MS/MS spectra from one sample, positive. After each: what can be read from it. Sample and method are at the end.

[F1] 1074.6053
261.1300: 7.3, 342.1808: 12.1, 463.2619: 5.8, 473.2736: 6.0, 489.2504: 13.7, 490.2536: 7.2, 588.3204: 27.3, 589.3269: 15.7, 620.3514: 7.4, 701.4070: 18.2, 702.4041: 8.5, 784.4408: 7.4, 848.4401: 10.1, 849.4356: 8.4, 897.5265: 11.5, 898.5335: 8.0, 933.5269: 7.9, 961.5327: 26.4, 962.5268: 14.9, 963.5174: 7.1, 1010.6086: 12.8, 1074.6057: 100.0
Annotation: Ion formula C56H84N9O10S+; adduct and structure open. Class: Carboxylic acids and derivatives. Elutes at 6.0 min.
Annotated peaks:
963.5174 C53H71N8O7S+
1074.6057 C56H84N9O10S+ (precursor)

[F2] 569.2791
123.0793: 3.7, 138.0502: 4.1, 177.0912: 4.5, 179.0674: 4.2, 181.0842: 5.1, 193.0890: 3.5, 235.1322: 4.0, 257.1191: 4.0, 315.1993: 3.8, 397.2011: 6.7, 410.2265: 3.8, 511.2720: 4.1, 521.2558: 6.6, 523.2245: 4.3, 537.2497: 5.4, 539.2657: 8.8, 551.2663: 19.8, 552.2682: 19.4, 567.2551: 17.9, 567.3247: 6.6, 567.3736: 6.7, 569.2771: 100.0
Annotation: Best ion formula, uncertain: C33H37N4O5+. This scan alone may not settle the call. Elutes at 6.4 min.
Annotated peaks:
123.0793 C6H9N3+•
177.0912 C11H13O2+
179.0674 C5H11N2O5+
181.0842 C8H11N3O2+•
193.0890 C14H11N+•
257.1191 C16H17O3+
315.1993 C23H25N+•
410.2265 C27H28N3O+
511.2720 C31H35N4O3+ (loss of C2H2O2)
521.2558 C32H33N4O3+ (loss of CH4O2)
523.2245 C32H31N2O5+ (loss of CH6N2)
537.2497 C32H33N4O4+ (loss of CH4O)
539.2657 C32H35N4O4+ (loss of CH2O)
551.2663 C33H35N4O4+ (loss of H2O)
569.2771 C33H37N4O5+ (precursor)
Structure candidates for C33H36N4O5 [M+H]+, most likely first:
18% C=CC1C2=Cc3[nH]c(c(CCC(=O)O)c3C)C=c3[nH]c(c(C)c3CCC(=O)O)=Cc3[nH]c(c(=CO)c3C)=CC(=C1C)N2
7% C=Cc1c2[nH]c(c1C)C=C1NC(Cc3[nH]c(c(CCC(=O)O)c3C)C=c3[nH]c(c(C)c3CCC(=O)O)=C2)C(C)=C1C=O
4% CCC1(C)C(=O)c2cc3[nH]c(cc4nc(c5c6[nH]c(cc1n2)c(C)c6C(=O)C5)C(CCC(=O)OC)C4C)c(C)c3CO
3% C=Cc1c2[nH]c(c1C)C=c1[nH]c(c(CCC(=O)O)c1C)=Cc1[nH]c(c(C)c1CCC(=O)O)C=c1[nH]c(c(C)c1CO)=C2
3% C=CC1=C(C)C2NC1=Cc1[nH]c(c(CCC(=O)O)c1C)C=c1[nH]c(c(C)c1CCC(=O)O)=Cc1[nH]c(c(C=C)c1C)O2
65% something else

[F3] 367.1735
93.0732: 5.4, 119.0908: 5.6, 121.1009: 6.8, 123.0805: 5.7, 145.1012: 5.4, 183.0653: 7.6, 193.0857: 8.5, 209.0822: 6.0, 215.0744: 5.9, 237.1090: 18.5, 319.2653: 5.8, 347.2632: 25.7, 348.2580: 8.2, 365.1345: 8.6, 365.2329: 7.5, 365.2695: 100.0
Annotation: Small ions: 145.1012 C11H13+, 121.1009 C9H13+. Elutes at 6.7 min.

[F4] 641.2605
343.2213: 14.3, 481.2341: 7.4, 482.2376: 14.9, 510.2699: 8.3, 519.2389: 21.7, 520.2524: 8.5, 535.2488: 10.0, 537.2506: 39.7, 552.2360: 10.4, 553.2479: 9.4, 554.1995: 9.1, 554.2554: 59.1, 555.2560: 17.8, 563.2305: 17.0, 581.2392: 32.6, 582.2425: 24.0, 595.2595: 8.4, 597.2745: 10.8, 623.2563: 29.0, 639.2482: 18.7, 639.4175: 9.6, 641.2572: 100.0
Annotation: Best ion formula, uncertain: C35H37N4O8+. Elutes at 7.3 min.
Annotated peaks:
481.2341 C27H33N2O6+
520.2524 C34H34NO4+
553.2479 C32H33N4O5+ (loss of C3H4O3)
554.1995 C34H26N4O4+•
554.2554 C34H36NO6+ (loss of CHN3O2)
563.2305 C33H31N4O5+ (loss of C2H6O3)
581.2392 C33H33N4O6+ (loss of C2H4O2)
595.2595 C34H35N4O6+ (loss of CH2O2)
597.2745 C34H37N4O6+ (loss of CO2)
641.2572 C35H37N4O8+ (precursor)

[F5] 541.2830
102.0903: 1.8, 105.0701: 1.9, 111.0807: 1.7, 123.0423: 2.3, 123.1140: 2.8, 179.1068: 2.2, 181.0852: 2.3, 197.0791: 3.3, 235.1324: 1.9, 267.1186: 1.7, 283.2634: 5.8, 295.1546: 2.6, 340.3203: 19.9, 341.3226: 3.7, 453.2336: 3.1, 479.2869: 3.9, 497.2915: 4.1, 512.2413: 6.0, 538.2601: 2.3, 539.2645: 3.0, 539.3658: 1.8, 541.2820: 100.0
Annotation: Losses from the precursor: CO2 to 497.2915. Small ions: 105.0701 C8H9+. Elutes at 7.4 min.

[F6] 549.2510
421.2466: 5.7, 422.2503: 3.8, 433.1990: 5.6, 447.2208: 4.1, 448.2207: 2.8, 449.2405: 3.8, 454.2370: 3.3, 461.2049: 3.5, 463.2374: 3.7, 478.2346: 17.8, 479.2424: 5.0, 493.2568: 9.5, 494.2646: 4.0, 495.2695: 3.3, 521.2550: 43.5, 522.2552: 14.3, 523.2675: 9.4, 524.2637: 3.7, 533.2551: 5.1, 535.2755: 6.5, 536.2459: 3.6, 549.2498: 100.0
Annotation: Best ion formula, uncertain: C33H33N4O4+. Elutes at 7.7 min.
Annotated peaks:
422.2503 C30H32NO+
433.1990 C25H27N3O4+•
447.2208 C29H27N4O+
454.2370 C30H32NO3+ (loss of C3HN3O)
478.2346 C30H30N4O2+•
479.2424 C30H31N4O2+ (loss of C3H2O2)
521.2550 C32H33N4O3+ (loss of CO)
549.2498 C33H33N4O4+ (precursor)

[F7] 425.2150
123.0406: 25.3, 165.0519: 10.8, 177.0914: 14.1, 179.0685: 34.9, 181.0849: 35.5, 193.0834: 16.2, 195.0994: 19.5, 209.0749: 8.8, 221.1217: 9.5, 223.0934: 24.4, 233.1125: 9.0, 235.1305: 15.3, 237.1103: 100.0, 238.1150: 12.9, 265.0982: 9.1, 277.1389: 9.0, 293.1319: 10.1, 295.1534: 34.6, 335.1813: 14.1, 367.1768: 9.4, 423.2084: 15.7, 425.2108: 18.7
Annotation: Likely formula C20H34O8 ([M+Na]+, ion C20H34NaO8+). Elutes at 9.7 min.
Annotated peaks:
165.0519 C7H10NaO3+
177.0914 C11H13O2+
179.0685 C8H12NaO3+
181.0849 C8H14NaO3+
193.0834 C9H14NaO3+
195.0994 C9H16NaO3+
223.0934 C10H16NaO4+
235.1305 C12H20NaO3+
237.1103 C11H18NaO4+

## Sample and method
Organism or sample type: Ceratotherium simum simum
Acquired on: maXis
Preparation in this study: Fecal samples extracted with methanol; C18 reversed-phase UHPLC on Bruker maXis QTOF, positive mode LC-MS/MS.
This injection: extract: methanol; material: feces; method: C18 UHPLC, Bruker maXis QTOF, positive mode
Title: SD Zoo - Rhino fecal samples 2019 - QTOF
